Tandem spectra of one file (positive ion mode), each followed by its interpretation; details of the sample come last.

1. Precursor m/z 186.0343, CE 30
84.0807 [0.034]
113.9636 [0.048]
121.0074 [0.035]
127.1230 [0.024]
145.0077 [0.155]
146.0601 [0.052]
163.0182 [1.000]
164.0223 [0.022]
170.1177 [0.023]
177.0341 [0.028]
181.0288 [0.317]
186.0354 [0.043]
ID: Reads as metal adduct ion. Estimated probability 0.63. It comes off at 1.1 min.

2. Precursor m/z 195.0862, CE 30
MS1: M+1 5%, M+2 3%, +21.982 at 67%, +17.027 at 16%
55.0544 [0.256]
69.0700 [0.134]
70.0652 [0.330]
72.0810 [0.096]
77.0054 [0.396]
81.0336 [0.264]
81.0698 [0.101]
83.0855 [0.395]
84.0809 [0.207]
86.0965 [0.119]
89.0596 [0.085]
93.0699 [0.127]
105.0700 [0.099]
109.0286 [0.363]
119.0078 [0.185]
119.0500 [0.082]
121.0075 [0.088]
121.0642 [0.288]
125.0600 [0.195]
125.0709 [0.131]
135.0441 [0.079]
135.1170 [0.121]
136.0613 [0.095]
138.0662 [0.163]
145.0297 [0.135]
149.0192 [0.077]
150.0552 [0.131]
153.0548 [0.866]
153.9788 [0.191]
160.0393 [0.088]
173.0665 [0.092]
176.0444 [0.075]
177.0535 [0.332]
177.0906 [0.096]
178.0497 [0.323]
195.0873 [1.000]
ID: By mass alone: 138.0662 C6H8N3O+, 136.0613 C5H6N5+, 125.0709 C6H9N2O+, 89.0596 C4H9O2+, 84.0809 C5H10N+, 72.0810 C4H10N+, 70.0652 C4H8N+, 55.0544 C4H7+. It comes off at 1.1 min.

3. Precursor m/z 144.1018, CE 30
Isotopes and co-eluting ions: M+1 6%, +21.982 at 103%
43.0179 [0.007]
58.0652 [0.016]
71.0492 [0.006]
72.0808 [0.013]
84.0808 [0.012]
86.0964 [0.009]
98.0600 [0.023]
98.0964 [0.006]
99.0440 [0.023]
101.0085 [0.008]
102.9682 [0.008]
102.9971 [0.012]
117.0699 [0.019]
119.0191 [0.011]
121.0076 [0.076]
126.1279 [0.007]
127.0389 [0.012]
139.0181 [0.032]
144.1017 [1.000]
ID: The ion is C7H14NO2+. It comes off at 1.1 min.

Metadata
Sample origin: Medicago sativa (alfalfa silage)
Mass spectrometer: Thermo Orbitrap Exploris 120
Material: alfalfa silage
Treatment: no inoculation (water spray control)
Method: positive mode
Sample: chromatography: Reversed phase; Phenomenex Kinetex HILIC (50 x 2.1 mm, 2.6 μm); factor: No inoculation
Study: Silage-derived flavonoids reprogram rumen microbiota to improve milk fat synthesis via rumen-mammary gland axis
